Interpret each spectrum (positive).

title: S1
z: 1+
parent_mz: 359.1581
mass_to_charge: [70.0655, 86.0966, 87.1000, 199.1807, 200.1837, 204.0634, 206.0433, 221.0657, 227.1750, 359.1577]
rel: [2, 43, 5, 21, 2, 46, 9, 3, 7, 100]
ion: ["C4H8N+", "C5H12N+", null, null, null, "C9H11NNaO3+", "C8H9NNaO4+", null, null, "precursor"]
Likely formula C17H24N2O5 ([M+Na]+, ion C17H24N2NaO5+). RT = 189 s

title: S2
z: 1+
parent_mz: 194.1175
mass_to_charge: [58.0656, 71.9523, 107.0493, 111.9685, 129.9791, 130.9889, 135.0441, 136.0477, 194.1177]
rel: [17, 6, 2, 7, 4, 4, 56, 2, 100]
ion: ["C3H8N+", null, null, null, null, null, "C8H7O2+ loss of C3H9N", null, "precursor"]
Likely formula C11H16NO2 ([M]+, ion C11H16NO2+). RT = 190 s.
Candidates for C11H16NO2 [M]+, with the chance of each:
  (4-carboxyphenyl)methyl-trimethylazanium, C[N+](C)(C)Cc1ccc(C(=O)O)cc1: 0.48
  (3-carboxyphenyl)methyl-trimethylazanium, C[N+](C)(C)Cc1cccc(C(=O)O)c1: 0.03
  other: 0.49

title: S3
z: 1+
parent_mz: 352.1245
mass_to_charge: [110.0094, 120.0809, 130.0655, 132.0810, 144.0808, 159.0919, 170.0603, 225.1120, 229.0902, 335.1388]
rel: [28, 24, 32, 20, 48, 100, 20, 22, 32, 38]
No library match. Formula: undetermined. Fragments with one fitting formula: 159.0919 C10H11N2+, 144.0808 C10H10N+, 132.0810 C9H10N+, 130.0655 C9H8N+, 120.0809 C8H10N+. Often a marker: 159.0919 (tryptophan immonium), 130.0655 (indole methylene), 120.0809 (phenylalanine immonium); isomers are possible. RT = 190 s

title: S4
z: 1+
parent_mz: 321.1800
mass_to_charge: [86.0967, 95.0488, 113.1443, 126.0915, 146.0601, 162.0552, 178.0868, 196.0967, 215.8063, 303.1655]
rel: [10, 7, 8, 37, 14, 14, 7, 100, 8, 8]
ion: ["C5H12N+", "C6H7O+", null, "C7H12NO+", "C9H8NO+", "C9H8NO2+", "C10H12NO2+", "C10H14NO3+", null, null]
Best ion formula, uncertain: C17H25N2O4+. A better scan would help confirm this. RT = 190 s

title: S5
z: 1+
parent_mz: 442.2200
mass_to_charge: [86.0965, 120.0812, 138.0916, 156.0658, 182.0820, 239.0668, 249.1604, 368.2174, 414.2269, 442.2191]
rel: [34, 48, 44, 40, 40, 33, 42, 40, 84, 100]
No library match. Formula: undetermined. Mass differences fit CO to 414.2269. Fragments with one fitting formula: 156.0658 C7H10NO3+, 138.0916 C8H12NO+, 120.0812 C8H10N+, 86.0965 C5H12N+. Often a marker: 120.0812 (phenylalanine immonium), 86.0965 (leucine or isoleucine immonium); isomers are possible. RT = 192 s

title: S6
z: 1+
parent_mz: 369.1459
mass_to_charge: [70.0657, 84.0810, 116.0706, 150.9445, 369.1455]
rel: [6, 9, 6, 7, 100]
ion: ["C4H8N+", "C5H10N+", null, null, "precursor"]
Tentatively mesoridazine, CN1CCCCC1CCN1c2ccccc2Sc2ccc([S+](C)[O-])cc21 or a related isomer (C21H26N2OS2, [M+H-H2O]+). RT = 193 s.
Candidates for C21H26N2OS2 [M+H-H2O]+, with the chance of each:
  mesoridazine, CN1CCCCC1CCN1c2ccccc2Sc2ccc([S+](C)[O-])cc21: 0.47
  other: 0.53

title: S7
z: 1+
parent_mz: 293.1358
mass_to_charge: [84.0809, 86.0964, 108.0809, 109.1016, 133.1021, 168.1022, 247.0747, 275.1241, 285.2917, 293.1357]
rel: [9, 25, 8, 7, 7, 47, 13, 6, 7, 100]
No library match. Formula: undetermined. Fragments with one fitting formula: 109.1016 C8H13+, 108.0809 C7H10N+, 86.0964 C5H12N+, 84.0809 C5H10N+. Often a marker: 86.0964 (leucine or isoleucine immonium), 84.0809 (lysine or pipecolate immonium); isomers are possible. RT = 193 s

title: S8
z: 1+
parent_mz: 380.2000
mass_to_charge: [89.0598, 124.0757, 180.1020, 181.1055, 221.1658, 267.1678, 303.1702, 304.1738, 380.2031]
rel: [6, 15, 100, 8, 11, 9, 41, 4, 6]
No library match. Tentative formulas, best first: C19H30N3O3S+ (81% of fragment height). Fragments with one fitting formula: 89.0598 C4H9O2+. RT = 194 s

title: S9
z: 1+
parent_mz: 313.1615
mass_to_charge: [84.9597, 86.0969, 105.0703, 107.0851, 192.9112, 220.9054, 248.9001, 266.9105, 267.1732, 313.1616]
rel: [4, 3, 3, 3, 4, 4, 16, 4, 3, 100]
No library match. Formula: undetermined. Fragments with one fitting formula: 107.0851 C8H11+, 105.0703 C8H9+, 86.0969 C5H12N+. Often a marker: 86.0969 (leucine or isoleucine immonium); isomers are possible. RT = 194 s

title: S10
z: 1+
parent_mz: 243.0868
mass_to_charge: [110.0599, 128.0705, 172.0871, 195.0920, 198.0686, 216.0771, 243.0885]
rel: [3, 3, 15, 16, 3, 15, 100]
ion: ["C6H8NO+", null, "C10H10N3+ loss of C2HNO2", null, null, "C11H10N3O2+ loss of HCN", "precursor"]
[M+H]+ of C12H10N4O2; best candidate, uncertain: lumichrome, Cc1cc2nc3[nH]c(=O)[nH]c(=O)c3nc2cc1C. Likely class: Pteridines and derivatives. RT = 194 s.
Candidates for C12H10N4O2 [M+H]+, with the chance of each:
  lumichrome, Cc1cc2nc3[nH]c(=O)[nH]c(=O)c3nc2cc1C: 0.62
  6,9-dimethyl-1H-benzo[g]pteridine-2,4-dione, Cc1ccc(C)c2nc3c(=O)[nH]c(=O)[nH]c3nc12: 0.04
  9,10-dimethylbenzo[g]pteridine-2,4-dione, Cc1cccc2nc3c(=O)[nH]c(=O)nc-3n(C)c12: 0.04
  other: 0.30

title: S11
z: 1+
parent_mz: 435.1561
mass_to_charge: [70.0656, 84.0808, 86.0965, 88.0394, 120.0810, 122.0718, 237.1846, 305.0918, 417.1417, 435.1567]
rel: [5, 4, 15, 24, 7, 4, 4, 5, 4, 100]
ion: ["C4H8N+", "C5H10N+", "C5H12N+", "C3H6NO2+", "C8H10N+", "C8H10O+•", "C15H25O2+", "C13H18N2NaO3S+", null, "precursor"]
Likely formula C19H28N2O6S ([M+Na]+, ion C19H28N2NaO6S+). A better scan would help confirm this. RT = 195 s.
Candidates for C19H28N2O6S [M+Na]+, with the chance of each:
  CC(C)(CO)C(O)C(=O)NCCC(=O)NCCSC(=O)C(O)c1ccccc1 (in silico): 0.13
  CC(C)(CO)C(O)C(=O)NCCC(=O)NCCSC(=O)Cc1ccc(O)cc1 (in silico): 0.04
  other: 0.83

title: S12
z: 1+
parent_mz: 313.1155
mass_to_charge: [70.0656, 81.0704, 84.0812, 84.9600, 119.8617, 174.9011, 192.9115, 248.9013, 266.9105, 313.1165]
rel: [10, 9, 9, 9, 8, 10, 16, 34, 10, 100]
Ion formula C15H18N2NaO4+; adduct and structure open. Another ion of the same compound would help confirm this. RT = 196 s

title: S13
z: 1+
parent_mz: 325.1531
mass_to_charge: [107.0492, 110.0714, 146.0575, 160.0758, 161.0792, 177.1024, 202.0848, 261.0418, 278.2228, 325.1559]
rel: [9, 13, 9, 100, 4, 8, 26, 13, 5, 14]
ion: ["C7H7O+", null, "C7H9NNaO+", "C10H10NO+", null, "C10H13N2O+", "C10H13NNaO2+", null, null, "precursor"]
Best ion formula, uncertain: C17H22N2NaO3+. A better scan would help confirm this. RT = 196 s

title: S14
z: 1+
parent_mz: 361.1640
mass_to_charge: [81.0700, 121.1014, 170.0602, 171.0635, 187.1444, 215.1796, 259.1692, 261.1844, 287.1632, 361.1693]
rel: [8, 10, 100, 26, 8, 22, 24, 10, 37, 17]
Ion formula C20H25O6+; adduct and structure open. A better scan would help confirm this. RT = 196 s

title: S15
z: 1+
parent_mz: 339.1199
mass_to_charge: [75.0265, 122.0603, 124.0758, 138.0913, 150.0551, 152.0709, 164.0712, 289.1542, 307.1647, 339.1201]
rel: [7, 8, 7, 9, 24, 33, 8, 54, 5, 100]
Ion formula C18H20NaO5+; adduct and structure open. Another ion of the same compound would help confirm this. RT = 197 s

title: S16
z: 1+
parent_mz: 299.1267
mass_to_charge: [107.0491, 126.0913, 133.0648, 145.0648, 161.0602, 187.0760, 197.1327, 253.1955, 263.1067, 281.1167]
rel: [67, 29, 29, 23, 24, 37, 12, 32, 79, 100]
ion: ["C7H7O+", null, "C9H9O+", "C10H9O+", "C10H9O2+", "C12H11O2+", "C15H17+", null, "C18H15O2+ loss of 2 H2O", "C18H17O3+ loss of H2O"]
Tentatively Enterolactone, O=C1OCC(Cc2cccc(O)c2)C1Cc1cccc(O)c1 or a related isomer (C18H18O4, [M+H]+). RT = 197 s.
Candidates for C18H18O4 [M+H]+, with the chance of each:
  Enterolactone, O=C1OCC(Cc2cccc(O)c2)C1Cc1cccc(O)c1: 0.30
  4,5-bis[(3-hydroxyphenyl)methyl]oxolan-3-one, O=C1COC(Cc2cccc(O)c2)C1Cc1cccc(O)c1: 0.03
  other: 0.67

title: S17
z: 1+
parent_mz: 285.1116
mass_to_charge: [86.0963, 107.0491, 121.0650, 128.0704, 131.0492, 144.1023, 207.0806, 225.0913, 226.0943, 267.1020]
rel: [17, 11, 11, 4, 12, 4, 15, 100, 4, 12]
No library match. Formula: undetermined. Mass differences fit H2O to 267.1020, C2H4O2 to 225.0913. Fragments with one fitting formula: 121.0650 C8H9O+, 86.0963 C5H12N+. Often a marker: 86.0963 (leucine or isoleucine immonium); isomers are possible. RT = 198 s

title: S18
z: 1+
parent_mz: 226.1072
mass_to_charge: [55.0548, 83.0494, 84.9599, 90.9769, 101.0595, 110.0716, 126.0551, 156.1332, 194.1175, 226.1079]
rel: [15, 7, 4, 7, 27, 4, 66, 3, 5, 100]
ion: ["C4H7+", "C5H7O+", null, null, "C5H9O2+", null, "C6H8NO2+", null, null, "precursor"]
Best ion formula, uncertain: C11H16NO4+. RT = 199 s.
Candidates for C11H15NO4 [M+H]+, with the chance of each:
  5-(3-hydroxy-2-methyl-4-oxo-1-pyridinyl)pentanoic acid, Cc1c(O)c(=O)ccn1CCCCC(=O)O: 0.35
  other: 0.65

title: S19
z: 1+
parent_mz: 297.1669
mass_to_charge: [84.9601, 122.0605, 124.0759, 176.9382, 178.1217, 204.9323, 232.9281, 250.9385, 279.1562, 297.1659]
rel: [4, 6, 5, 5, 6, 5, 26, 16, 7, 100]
Reads as inorganic or metal-containing ion. RT = 199 s

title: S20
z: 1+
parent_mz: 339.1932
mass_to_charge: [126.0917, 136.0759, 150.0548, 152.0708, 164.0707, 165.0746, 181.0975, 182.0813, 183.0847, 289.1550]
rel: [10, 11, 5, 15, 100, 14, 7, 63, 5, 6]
Ion formula C20H28NaO3+; adduct and structure open. Another ion of the same compound would help confirm this. Some main peaks are unassigned, so the spectrum may be mixed. RT = 200 s

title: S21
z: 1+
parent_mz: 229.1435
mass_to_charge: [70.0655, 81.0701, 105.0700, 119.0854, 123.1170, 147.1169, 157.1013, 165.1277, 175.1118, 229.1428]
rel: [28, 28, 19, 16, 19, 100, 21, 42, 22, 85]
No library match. Formula: undetermined. Mass differences fit 3 H2O to 175.1118, CH2O2 + H2O to 165.1277. Fragments with one fitting formula: 165.1277 C11H17O+, 123.1170 C9H15+, 81.0701 C6H9+, 70.0655 C4H8N+. Often a marker: 70.0655 (proline immonium); isomers are possible. RT = 201 s

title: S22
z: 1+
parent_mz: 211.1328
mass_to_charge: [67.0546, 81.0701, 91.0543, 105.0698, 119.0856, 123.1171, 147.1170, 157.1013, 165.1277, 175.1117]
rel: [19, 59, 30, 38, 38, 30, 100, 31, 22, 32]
ion: ["C5H7+", "C6H9+", "C7H7+", "C8H9+", "C9H11+ loss of C3H8O3", "C9H15+ loss of C3H4O3", "C11H15+ loss of CH2O2 + H2O", "C12H13+ loss of 3 H2O", "C11H17O+ loss of CH2O2", "C12H15O+ loss of 2 H2O"]
Tentatively the lipid FA 12:2;O2 (C12H20O4, [M+H-H2O]+). RT = 201 s

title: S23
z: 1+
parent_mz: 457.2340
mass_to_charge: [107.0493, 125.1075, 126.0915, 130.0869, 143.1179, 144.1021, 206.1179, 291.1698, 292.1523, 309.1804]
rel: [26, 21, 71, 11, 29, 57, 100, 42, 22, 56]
ion: ["C7H7O+", "C7H13N2+", "C7H12NO+", "C6H12NO2+", "C7H15N2O+", "C7H14NO2+", "C12H16NO2+", "C16H23N2O3+", null, "C16H25N2O4+"]
Best ion formula, uncertain: C25H33N2O6+. RT = 201 s.
Candidates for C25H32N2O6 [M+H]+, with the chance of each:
  O=C(O)CCCN(CCCNC(=O)CCc1ccc(O)cc1)C(=O)CCc1ccc(O)cc1 (in silico): 0.12
  other: 0.88

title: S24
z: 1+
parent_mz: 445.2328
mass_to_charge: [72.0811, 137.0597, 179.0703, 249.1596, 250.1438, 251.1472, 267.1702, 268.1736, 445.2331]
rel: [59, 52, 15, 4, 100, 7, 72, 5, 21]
ion: ["C4H10N+", "C8H9O2+", "C10H11O3+", "C14H21N2O2+", "C14H20NO3+", null, "C14H23N2O3+", null, "precursor"]
[M+H]+ of C24H32N2O6; best candidate, uncertain: JBIR-94, COc1cc(CCC(=O)NCCCCNC(=O)CCc2ccc(O)c(OC)c2)ccc1O. Likely class: Phenols. RT = 203 s.
Candidates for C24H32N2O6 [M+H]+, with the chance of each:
  JBIR-94, COc1cc(CCC(=O)NCCCCNC(=O)CCc2ccc(O)c(OC)c2)ccc1O: 0.70
  other: 0.30

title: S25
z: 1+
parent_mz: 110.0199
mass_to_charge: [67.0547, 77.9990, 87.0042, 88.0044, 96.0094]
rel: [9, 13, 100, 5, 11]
Probably not a sample metabolite as such: magnesium adduct ion, MgC2H4N3O+. A better scan would help confirm this. RT = 203 s

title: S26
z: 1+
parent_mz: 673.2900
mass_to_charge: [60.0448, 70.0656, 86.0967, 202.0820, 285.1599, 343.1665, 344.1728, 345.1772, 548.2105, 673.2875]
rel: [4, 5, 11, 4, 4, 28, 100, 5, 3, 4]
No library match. Formula: undetermined. Fragments with one fitting formula: 86.0967 C5H12N+, 70.0656 C4H8N+. RT = 204 s

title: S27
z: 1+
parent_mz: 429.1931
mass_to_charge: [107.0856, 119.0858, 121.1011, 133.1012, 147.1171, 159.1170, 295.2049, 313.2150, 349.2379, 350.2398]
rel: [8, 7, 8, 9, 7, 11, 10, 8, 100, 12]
ion: ["C8H11+", "C9H11+", "C9H13+", "C10H13+", "C11H15+", "C12H15+", null, null, "C21H33O4+ loss of SO3", null]
Likely formula C21H32O7S ([M+H]+, ion C21H33O7S+). Likely class: Steroids and steroid derivatives. RT = 204 s

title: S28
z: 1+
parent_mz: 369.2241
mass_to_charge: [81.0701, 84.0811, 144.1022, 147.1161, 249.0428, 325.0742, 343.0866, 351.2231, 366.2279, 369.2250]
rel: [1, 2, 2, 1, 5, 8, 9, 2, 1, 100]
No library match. Formula: undetermined. Fragments with one fitting formula: 144.1022 C7H14NO2+, 84.0811 C5H10N+, 81.0701 C6H9+. Often a marker: 84.0811 (lysine or pipecolate immonium); isomers are possible. RT = 205 s

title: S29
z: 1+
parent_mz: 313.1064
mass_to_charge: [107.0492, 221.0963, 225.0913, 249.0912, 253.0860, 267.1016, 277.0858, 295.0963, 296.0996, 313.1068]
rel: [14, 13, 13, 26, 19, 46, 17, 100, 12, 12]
ion: ["C7H7O+", "C16H13O+ loss of C2H4O4", "C15H13O2+ loss of C3H4O3", "C17H13O2+ loss of CH2O2 + H2O", "C16H13O3+ loss of C2H4O2", "C17H15O3+ loss of CH2O2", "C18H13O3+ loss of 2 H2O", "C18H15O4+ loss of H2O", null, "precursor"]
Likely formula C18H16O5 ([M+H]+, ion C18H17O5+). RT = 205 s

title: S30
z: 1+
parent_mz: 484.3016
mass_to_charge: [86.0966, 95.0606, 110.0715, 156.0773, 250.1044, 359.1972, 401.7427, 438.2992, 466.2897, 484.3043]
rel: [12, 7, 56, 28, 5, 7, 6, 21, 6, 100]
ion: ["C5H12N+", "C5H7N2+", "C5H8N3+", "C6H10N3O2+", "C8H16N3O6+", null, null, null, "C24H40N3O6+ loss of H2O", "precursor"]
Likely formula C24H41N3O7 ([M+H]+, ion C24H42N3O7+). Likely class: Carboxylic acids and derivatives. RT = 207 s.
Candidates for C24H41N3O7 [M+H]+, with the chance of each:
  CC(CCCCCCCCCC(=O)NC(Cc1cnc[nH]1)C(=O)O)OC1OC(C)C(O)CC1O (in silico): 0.11
  other: 0.89

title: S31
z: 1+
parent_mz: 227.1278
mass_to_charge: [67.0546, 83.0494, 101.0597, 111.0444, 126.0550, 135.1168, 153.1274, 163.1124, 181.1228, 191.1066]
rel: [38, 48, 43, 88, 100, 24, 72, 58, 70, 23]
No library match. Formula: undetermined. Mass differences fit 2 H2O to 191.1066, CH2O2 to 181.1228, CH2O2 + H2O to 163.1124, C2H2O3 to 153.1274. Fragments with one fitting formula: 163.1124 C11H15O+, 135.1168 C10H15+, 111.0444 C6H7O2+, 101.0597 C5H9O2+, 83.0494 C5H7O+, 67.0546 C5H7+. RT = 211 s

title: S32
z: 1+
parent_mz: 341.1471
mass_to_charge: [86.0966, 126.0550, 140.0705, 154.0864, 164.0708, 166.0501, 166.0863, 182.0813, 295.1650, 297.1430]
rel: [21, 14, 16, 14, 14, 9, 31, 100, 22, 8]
ion: ["C5H12N+", "C6H8NO2+", "C7H10NO2+", "C8H12NO2+", "C9H10NO2+", "C8H8NO3+", "C9H12NO2+", "C9H12NO3+", null, null]
Likely formula C17H22N2O4 ([M+Na]+, ion C17H22N2NaO4+). Another ion of the same compound would help confirm this. RT = 212 s

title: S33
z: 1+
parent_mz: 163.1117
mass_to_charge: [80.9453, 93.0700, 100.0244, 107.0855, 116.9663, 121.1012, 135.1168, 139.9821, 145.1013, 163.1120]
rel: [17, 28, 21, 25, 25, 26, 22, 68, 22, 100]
ion: [null, "C7H9+ loss of C4H6O", null, "C8H11+ loss of C3H4O", null, "C9H13+ loss of C2H2O", "C10H15+ loss of CO", null, "C11H13+ loss of H2O", "precursor"]
Ion formula C11H15O+; adduct and structure open. RT = 212 s

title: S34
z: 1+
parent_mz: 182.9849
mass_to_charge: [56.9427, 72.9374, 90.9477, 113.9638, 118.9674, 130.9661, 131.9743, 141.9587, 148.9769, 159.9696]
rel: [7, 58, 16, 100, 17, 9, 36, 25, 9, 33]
Reads as inorganic or metal-containing ion. RT = 213 s

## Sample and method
Organism: Rattus norvegicus
Mass spectrometer: Q Exactive
Preparation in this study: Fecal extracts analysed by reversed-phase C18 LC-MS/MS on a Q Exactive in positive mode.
Material: feces
Treatment: control diet
Title: ONR Primary - Rat - fecal
Repository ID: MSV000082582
